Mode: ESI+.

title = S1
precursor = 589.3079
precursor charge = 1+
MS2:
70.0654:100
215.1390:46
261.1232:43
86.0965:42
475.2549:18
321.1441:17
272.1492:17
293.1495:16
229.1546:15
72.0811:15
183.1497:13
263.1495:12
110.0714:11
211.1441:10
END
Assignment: C29H42N5O8+; most likely C29H41N5O8 as [M+H]+. No structure assigned. What was isolated is the M+1 isotope of that ion. RT 2.7 min.

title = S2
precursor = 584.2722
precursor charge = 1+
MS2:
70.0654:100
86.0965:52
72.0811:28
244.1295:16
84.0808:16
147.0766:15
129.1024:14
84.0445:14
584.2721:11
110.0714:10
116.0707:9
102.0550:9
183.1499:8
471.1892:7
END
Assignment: C24H43N5NaO8S+; most likely C24H43N5O8S as [M+Na]+. No structure assigned. This ion alone may not settle the call. RT 2.7 min.
Peaks:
  584.2721 = C24H43N5NaO8S+ (precursor)
  471.1892 = C18H32N4NaO7S+
  244.1295 = C10H18N3O4+
  183.1499 = C10H19N2O+
  147.0766 = C5H11N2O3+
  129.1024 = C6H13N2O+
  116.0707 = C5H10NO2+
  110.0714 = C5H8N3+
  102.0550 = C4H8NO2+
  86.0965 = C5H12N+
  84.0808 = C5H10N+
  84.0445 = C4H6NO+
  72.0811 = C4H10N+
  70.0654 = C4H8N+

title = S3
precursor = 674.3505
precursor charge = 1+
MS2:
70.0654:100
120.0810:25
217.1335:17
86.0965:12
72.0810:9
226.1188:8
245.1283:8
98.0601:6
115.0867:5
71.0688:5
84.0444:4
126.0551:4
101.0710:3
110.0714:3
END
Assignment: [M+H]+ of C32H47N7O9; a weak lead is CC(C)C(NC(=O)C(CO)NC(=O)C(CCC(N)=O)NC(=O)C1CCCN1C(=O)C1CCCN1C(=O)C(N)Cc1ccccc1)C(=O)O or something close to it. Class: Polypeptides. RT 2.7 min.
Peaks:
  245.1283 = C14H17N2O2+
  226.1188 = C10H16N3O3+
  217.1335 = C13H17N2O+
  126.0551 = C6H8NO2+
  120.0810 = C8H10N+
  115.0867 = C5H11N2O+
  98.0601 = C5H8NO+
  86.0965 = C5H12N+
  84.0444 = C4H6NO+
  72.0810 = C4H10N+
  70.0654 = C4H8N+
Ranked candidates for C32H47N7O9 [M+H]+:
  CC(C)C(NC(=O)C(CO)NC(=O)C(CCC(N)=O)NC(=O)C1CCCN1C(=O)C1CCCN1C(=O)C(N)Cc1ccccc1)C(=O)O (0.69)
  something else (0.31)

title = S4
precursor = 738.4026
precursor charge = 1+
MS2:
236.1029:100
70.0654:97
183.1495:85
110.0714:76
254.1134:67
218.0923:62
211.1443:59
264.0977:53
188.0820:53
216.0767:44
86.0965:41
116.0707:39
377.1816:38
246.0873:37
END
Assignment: C34H56N7O11+; most likely C34H55N7O11 as [M+H]+. No structure assigned. A better scan would help confirm this. RT 2.6 min.
Peaks:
  264.0977 = C12H14N3O4+
  254.1134 = C11H16N3O4+
  246.0873 = C12H12N3O3+
  236.1029 = C11H14N3O3+
  218.0923 = C11H12N3O2+
  216.0767 = C11H10N3O2+
  211.1443 = C11H19N2O2+
  188.0820 = C10H10N3O+
  183.1495 = C10H19N2O+
  116.0707 = C5H10NO2+
  110.0714 = C5H8N3+
  86.0965 = C5H12N+
  70.0654 = C4H8N+

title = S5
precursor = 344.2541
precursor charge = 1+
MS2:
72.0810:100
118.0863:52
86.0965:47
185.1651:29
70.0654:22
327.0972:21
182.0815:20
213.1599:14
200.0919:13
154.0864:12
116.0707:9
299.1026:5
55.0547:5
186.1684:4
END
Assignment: [M+H]+ of C17H33N3O4; a weak lead is Val-Ile-Leu, CCC(C)C(NC(=O)C(N)C(C)C)C(=O)NC(CC(C)C)C(=O)O or something close to it. RT 2.7 min.
Peaks:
  213.1599 = C11H21N2O2+
  200.0919 = C9H14NO4+
  185.1651 = C10H21N2O+
  182.0815 = C9H12NO3+
  154.0864 = C8H12NO2+
  118.0863 = C5H12NO2+
  116.0707 = C5H10NO2+
  86.0965 = C5H12N+
  72.0810 = C4H10N+
  70.0654 = C4H8N+
  55.0547 = C4H7+

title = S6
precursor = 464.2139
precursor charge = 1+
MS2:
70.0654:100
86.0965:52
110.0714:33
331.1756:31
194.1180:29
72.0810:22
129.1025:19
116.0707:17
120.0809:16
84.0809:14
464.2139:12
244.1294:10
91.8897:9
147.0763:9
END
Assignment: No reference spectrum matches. Ranked ion formulas (unconfirmed): C21H30N5O7+, score 0.74. The first would be C21H29N5O7 as [M+H]+. If C21H30N5O7+: fragment formulas: 331.1756 C16H27O7+, 244.1294 C10H18N3O4+, 194.1180 C11H16NO2+, 147.0763 C5H11N2O3+, 129.1025 C6H13N2O+, 120.0809 C8H10N+, 116.0707 C5H10NO2+, 110.0714 C5H8N3+, 86.0965 C5H12N+, 84.0809 C5H10N+, 72.0810 C4H10N+, 70.0654 C4H8N+. RT 2.7 min.

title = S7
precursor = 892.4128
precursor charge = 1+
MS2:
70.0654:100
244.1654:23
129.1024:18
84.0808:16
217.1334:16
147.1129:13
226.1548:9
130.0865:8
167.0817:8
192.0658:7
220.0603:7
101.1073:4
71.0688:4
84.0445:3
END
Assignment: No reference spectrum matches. Formula: undetermined. Small ions: 167.0817 C8H11N2O2+, 147.1129 C6H15N2O2+, 130.0865 C6H12NO2+, 129.1024 C6H13N2O+, 84.0808 C5H10N+, 70.0654 C4H8N+. Commonly read as 84.0808 (lysine or pipecolate immonium), 70.0654 (proline immonium), though other structures fit. RT 2.7 min.

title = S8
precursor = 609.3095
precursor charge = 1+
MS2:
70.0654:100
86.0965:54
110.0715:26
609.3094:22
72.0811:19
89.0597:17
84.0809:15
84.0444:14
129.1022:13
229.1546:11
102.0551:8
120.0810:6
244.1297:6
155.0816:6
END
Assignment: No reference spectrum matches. Ranked ion formulas (unconfirmed): C24H45N6O12+, score 0.16. Small ions: 155.0816 C7H11N2O2+, 129.1022 C6H13N2O+, 120.0810 C8H10N+, 110.0715 C5H8N3+, 102.0551 C4H8NO2+, 89.0597 C4H9O2+, 86.0965 C5H12N+, 84.0809 C5H10N+, 84.0444 C4H6NO+, 72.0811 C4H10N+, 70.0654 C4H8N+. Commonly read as 110.0715 (histidine immonium), 89.0597 (polyethylene glycol unit), 86.0965 (leucine or isoleucine immonium), though other structures fit. RT 2.7 min.

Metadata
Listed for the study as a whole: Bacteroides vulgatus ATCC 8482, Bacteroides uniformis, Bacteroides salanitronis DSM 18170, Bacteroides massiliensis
Mass spectrometer: Q Exactive
Preparation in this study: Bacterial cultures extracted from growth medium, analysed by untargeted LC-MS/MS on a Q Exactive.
Treatment: no bile acids (control)
Strain: Lactobacillus johnsonii
Material: bacterial culture
Time: 72 h
Data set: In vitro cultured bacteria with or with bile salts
Tags: Bile acids, Mono-culture
